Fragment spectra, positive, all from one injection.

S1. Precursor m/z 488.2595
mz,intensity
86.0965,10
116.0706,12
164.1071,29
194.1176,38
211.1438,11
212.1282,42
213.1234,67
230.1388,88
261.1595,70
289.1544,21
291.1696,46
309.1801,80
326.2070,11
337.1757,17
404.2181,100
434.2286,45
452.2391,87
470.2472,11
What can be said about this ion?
C22H38N3O9+; most likely C22H37N3O9 as [M+H]+. No structure assigned. tR 1.3 min.
Candidates for C22H37N3O9 [M+H]+, with the chance of each: CC(C)CC(NCC(=O)C(O)C(O)C(O)CO)C(=O)N1CCCC1C(=O)N1CCCC1C(=O)O (in silico) (0.09); CCC(C)C(NCC(=O)C(O)C(O)C(O)CO)C(=O)N1CCCC1C(=O)N1CCCC1C(=O)O (in silico) (0.05); none of these (0.86)
Assigned peaks: 470.2472: C22H36N3O8+ loss of H2O; 452.2391: C22H34N3O7+ loss of 2 H2O; 434.2286: C22H32N3O6+ loss of 3 H2O; 404.2181: C21H30N3O5+ loss of CH8O4; 337.1757: C17H25N2O5+; 326.2070: C16H28N3O4+; 309.1801: C16H25N2O4+; 291.1696: C16H23N2O3+; 261.1595: C15H21N2O2+; 230.1388: C11H20NO4+; 213.1234: C10H17N2O3+; 212.1282: C11H18NO3+; 211.1438: C11H19N2O2+; 194.1176: C11H16NO2+; 164.1071: C10H14NO+; 116.0706: C5H10NO2+; 86.0965: C5H12N+

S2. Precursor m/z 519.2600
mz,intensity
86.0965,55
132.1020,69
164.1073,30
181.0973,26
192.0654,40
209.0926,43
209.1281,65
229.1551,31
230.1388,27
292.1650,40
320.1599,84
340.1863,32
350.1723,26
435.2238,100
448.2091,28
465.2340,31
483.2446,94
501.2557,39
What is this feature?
By mass alone: 86.0965 C5H12N+. Commonly read as 86.0965 (leucine or isoleucine immonium), though other structures fit. tR 1.3 min.

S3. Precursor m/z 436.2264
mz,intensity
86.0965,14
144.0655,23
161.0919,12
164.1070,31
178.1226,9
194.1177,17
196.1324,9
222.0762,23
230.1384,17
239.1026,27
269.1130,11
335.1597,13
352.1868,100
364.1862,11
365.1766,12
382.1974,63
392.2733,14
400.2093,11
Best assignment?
Ion formula probably C18H34N3O9+. A better scan would help confirm this. tR 1.3 min.
Assigned peaks: 400.2093: C18H30N3O7+ loss of 2 H2O; 382.1974: C18H28N3O6+ loss of 3 H2O; 364.1862: C18H26N3O5+ loss of H8O4; 352.1868: C17H26N3O5+ loss of CH8O4; 335.1597: C17H23N2O5+; 239.1026: C11H15N2O4+; 230.1384: C11H20NO4+; 222.0762: C11H12NO4+; 196.1324: C11H18NO2+; 194.1177: C11H16NO2+; 178.1226: C11H16NO+; 164.1070: C10H14NO+; 161.0919: C6H13N2O3+; 144.0655: C6H10NO3+; 86.0965: C5H12N+

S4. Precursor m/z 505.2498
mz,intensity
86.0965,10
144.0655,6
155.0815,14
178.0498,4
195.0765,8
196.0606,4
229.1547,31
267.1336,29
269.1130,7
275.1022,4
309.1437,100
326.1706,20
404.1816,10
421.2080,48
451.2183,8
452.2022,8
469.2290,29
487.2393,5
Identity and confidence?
Ion formula probably C21H37N4O10+. tR 1.3 min.
Assigned peaks: 487.2393: C21H35N4O9+ loss of H2O; 469.2290: C21H33N4O8+ loss of 2 H2O; 452.2022: C21H30N3O8+ loss of 2 H2O + NH3; 451.2183: C21H31N4O7+ loss of 3 H2O; 404.1816: C20H26N3O6+; 326.1706: C15H24N3O5+; 309.1437: C15H21N2O5+; 269.1130: C12H17N2O5+; 267.1336: C13H19N2O4+; 229.1547: C11H21N2O3+; 195.0765: C9H11N2O3+; 178.0498: C9H8NO3+; 155.0815: C7H11N2O2+; 144.0655: C6H10NO3+; 86.0965: C5H12N+

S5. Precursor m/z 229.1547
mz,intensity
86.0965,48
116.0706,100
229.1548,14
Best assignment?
Ion formula C11H21N2O3+; adduct and structure open. Possibly formed in the source. tR 1.3 min.
Assigned peaks: 229.1548: C11H21N2O3+ precursor; 116.0706: C5H10NO2+; 86.0965: C5H12N+

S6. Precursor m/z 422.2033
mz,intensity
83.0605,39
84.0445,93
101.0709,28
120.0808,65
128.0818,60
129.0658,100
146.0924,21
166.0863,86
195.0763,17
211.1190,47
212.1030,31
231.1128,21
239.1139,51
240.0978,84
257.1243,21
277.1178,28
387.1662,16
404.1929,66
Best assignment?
Likely Gln-Gln-Phe, NC(=O)CCC(N)C(=O)NC(CCC(N)=O)C(=O)NC(Cc1ccccc1)C(=O)O or a close isomer (C19H27N5O6, [M+H]+). tR 1.3 min.
Candidates for C19H27N5O6 [M+H]+, with the chance of each: Gln-Gln-Phe, NC(=O)CCC(N)C(=O)NC(CCC(N)=O)C(=O)NC(Cc1ccccc1)C(=O)O (0.72); none of these (0.28)
Assigned peaks: 404.1929: C19H26N5O5+ loss of H2O; 387.1662: C19H23N4O5+ loss of H2O + NH3; 277.1178: C14H17N2O4+; 257.1243: C10H17N4O4+; 240.0978: C10H14N3O4+; 239.1139: C10H15N4O3+; 231.1128: C13H15N2O2+; 212.1030: C9H14N3O3+; 195.0763: C9H11N2O3+; 166.0863: C9H12NO2+; 146.0924: C5H12N3O2+; 129.0658: C5H9N2O2+; 128.0818: C5H10N3O+; 120.0808: C8H10N+; 101.0709: C4H9N2O+; 84.0445: C4H6NO+; 83.0605: C4H7N2+

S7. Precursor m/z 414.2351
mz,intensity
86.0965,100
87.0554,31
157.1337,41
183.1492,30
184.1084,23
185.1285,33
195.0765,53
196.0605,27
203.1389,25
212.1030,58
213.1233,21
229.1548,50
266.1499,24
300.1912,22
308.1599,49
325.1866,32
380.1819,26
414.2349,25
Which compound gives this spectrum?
C18H32N5O6+; most likely C18H31N5O6 as [M+H]+. No structure assigned. tR 1.4 min.
Assigned peaks: 414.2349: C18H32N5O6+ precursor; 325.1866: C15H25N4O4+ loss of C3H7NO2; 308.1599: C15H22N3O4+; 300.1912: C14H26N3O4+; 266.1499: C13H20N3O3+; 229.1548: C11H21N2O3+; 213.1233: C10H17N2O3+; 212.1030: C9H14N3O3+; 203.1389: C9H19N2O3+; 195.0765: C9H11N2O3+; 185.1285: C9H17N2O2+; 184.1084: C8H14N3O2+; 183.1492: C10H19N2O+; 157.1337: C8H17N2O+; 87.0554: C3H7N2O+; 86.0965: C5H12N+

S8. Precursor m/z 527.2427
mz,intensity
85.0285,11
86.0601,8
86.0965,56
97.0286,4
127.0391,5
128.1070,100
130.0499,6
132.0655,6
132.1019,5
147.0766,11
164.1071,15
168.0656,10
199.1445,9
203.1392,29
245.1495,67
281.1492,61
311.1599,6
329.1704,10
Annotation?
Mass differences fit C12H20O10 to 203.1392. By mass alone: 132.0655 C5H10NO3+, 130.0499 C5H8NO3+, 86.0965 C5H12N+, 86.0601 C4H8NO+, 85.0285 C4H5O2+. Commonly read as 86.0965 (leucine or isoleucine immonium), though other structures fit. Formula candidates: C21H39N2O13+ 0.36. tR 1.4 min.

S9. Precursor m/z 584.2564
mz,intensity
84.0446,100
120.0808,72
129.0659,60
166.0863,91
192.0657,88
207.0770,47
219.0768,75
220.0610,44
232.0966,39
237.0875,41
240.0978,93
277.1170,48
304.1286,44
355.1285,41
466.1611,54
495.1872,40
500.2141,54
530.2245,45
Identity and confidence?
Mass differences fit 3 H2O to 530.2245. By mass alone: 120.0808 C8H10N+, 84.0446 C4H6NO+. Commonly read as 120.0808 (phenylalanine immonium), 84.0446 (glutamate or glutamine fragment), though other structures fit. tR 1.4 min.

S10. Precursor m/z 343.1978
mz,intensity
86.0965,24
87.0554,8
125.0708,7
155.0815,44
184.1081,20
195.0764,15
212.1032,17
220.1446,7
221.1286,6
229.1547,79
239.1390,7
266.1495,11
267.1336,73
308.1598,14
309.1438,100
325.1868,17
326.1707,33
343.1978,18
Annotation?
Ion formula probably C15H27N4O5+. tR 1.4 min.
Assigned peaks: 343.1978: C15H27N4O5+ precursor; 326.1707: C15H24N3O5+ loss of NH3; 325.1868: C15H25N4O4+ loss of H2O; 308.1598: C15H22N3O4+ loss of H2O + NH3; 267.1336: C13H19N2O4+ loss of C2H8N2O; 266.1495: C13H20N3O3+ loss of C2H7NO2; 239.1390: C12H19N2O3+; 229.1547: C11H21N2O3+; 221.1286: C12H17N2O2+; 220.1446: C12H18N3O+; 212.1032: C9H14N3O3+; 195.0764: C9H11N2O3+; 184.1081: C8H14N3O2+; 155.0815: C7H11N2O2+; 125.0708: C6H9N2O+; 87.0554: C3H7N2O+; 86.0965: C5H12N+

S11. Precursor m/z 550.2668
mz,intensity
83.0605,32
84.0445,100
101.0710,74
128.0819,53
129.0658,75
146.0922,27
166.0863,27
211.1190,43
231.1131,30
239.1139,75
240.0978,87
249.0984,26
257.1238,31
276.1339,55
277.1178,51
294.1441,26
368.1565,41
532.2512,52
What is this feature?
By mass alone: 129.0658 C5H9N2O2+, 101.0710 C4H9N2O+, 84.0445 C4H6NO+, 83.0605 C4H7N2+. Commonly read as 84.0445 (glutamate or glutamine fragment), though other structures fit. tR 1.4 min.

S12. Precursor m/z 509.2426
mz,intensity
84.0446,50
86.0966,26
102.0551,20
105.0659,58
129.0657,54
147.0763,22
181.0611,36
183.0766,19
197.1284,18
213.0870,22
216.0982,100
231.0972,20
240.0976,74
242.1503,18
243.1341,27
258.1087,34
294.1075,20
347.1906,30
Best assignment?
Mass differences fit C6H10O5 to 347.1906. By mass alone: 147.0763 C5H11N2O3+, 129.0657 C5H9N2O2+, 102.0551 C4H8NO2+, 86.0966 C5H12N+, 84.0446 C4H6NO+. Commonly read as 86.0966 (leucine or isoleucine immonium), 84.0446 (glutamate or glutamine fragment), though other structures fit. tR 1.4 min.

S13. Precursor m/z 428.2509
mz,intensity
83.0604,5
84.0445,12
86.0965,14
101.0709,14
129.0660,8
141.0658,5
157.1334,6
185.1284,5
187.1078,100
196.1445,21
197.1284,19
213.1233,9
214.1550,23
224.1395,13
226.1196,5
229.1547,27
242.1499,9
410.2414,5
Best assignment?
C19H34N5O6+; most likely C19H33N5O6 as [M+H]+. No structure assigned. tR 1.4 min.
Assigned peaks: 410.2414: C19H32N5O5+ loss of H2O; 242.1499: C11H20N3O3+; 229.1547: C11H21N2O3+; 226.1196: C10H16N3O3+; 224.1395: C11H18N3O2+; 214.1550: C10H20N3O2+; 213.1233: C10H17N2O3+; 197.1284: C10H17N2O2+; 196.1445: C10H18N3O+; 187.1078: C8H15N2O3+; 185.1284: C9H17N2O2+; 157.1334: C8H17N2O+; 141.0658: C6H9N2O2+; 129.0660: C5H9N2O2+; 101.0709: C4H9N2O+; 86.0965: C5H12N+; 84.0445: C4H6NO+; 83.0604: C4H7N2+

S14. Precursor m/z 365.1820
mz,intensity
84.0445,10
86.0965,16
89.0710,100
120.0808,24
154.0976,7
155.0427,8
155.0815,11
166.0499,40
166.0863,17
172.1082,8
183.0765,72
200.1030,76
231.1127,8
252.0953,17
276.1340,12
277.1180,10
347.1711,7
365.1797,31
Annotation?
C17H25N4O5+; most likely C17H24N4O5 as [M+H]+. No structure assigned. tR 1.5 min.
Candidates for C17H24N4O5 [M+H]+, with the chance of each: Ala-Gln-Phe, CC(N)C(=O)NC(CCC(N)=O)C(=O)NC(Cc1ccccc1)C(=O)O (0.49); none of these (0.51)
Assigned peaks: 365.1797: C17H25N4O5+ precursor; 347.1711: C17H23N4O4+ loss of H2O; 277.1180: C14H17N2O4+ loss of C3H8N2O; 276.1340: C14H18N3O3+ loss of C3H7NO2; 231.1127: C13H15N2O2+; 200.1030: C8H14N3O3+; 183.0765: C8H11N2O3+; 172.1082: C7H14N3O2+; 166.0863: C9H12NO2+; 166.0499: C8H8NO3+; 155.0815: C7H11N2O2+; 154.0976: C7H12N3O+; 120.0808: C8H10N+; 89.0710: C3H9N2O+; 86.0965: C5H12N+; 84.0445: C4H6NO+

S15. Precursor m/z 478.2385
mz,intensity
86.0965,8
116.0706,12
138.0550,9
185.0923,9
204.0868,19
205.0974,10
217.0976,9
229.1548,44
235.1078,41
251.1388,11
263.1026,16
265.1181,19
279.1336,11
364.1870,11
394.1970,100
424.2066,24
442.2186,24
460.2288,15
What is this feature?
Ion formula probably C20H36N3O10+. tR 1.5 min.
Candidates for C20H35N3O10 [M+H]+, with the chance of each: CC(C)CC(NC(=O)C1CCCN1C(=O)C(CO)NCC(=O)C(O)C(O)C(O)CO)C(=O)O (in silico) (0.06); CCC(C)C(NC(=O)C1CCCN1C(=O)C(CO)NCC(=O)C(O)C(O)C(O)CO)C(=O)O (in silico) (0.04); none of these (0.90)
Assigned peaks: 460.2288: C20H34N3O9+ loss of H2O; 442.2186: C20H32N3O8+ loss of 2 H2O; 424.2066: C20H30N3O7+ loss of 3 H2O; 394.1970: C19H28N3O6+ loss of CH8O4; 364.1870: C18H26N3O5+; 251.1388: C13H19N2O3+; 235.1078: C12H15N2O3+; 229.1548: C11H21N2O3+; 217.0976: C12H13N2O2+; 205.0974: C11H13N2O2+; 204.0868: C8H14NO5+; 185.0923: C8H13N2O3+; 138.0550: C7H8NO2+; 116.0706: C5H10NO2+; 86.0965: C5H12N+

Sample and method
Organism or sample type: Zea mays, Bacillus subtilis
Instrument: Q-Exactive
Preparation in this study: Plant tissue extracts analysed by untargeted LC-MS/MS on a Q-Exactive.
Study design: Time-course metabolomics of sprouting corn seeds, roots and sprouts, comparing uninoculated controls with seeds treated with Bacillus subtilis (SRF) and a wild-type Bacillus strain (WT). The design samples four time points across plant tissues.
This injection: time: time point T2; material: seed
Data set: Corn Time Laps II
Keywords: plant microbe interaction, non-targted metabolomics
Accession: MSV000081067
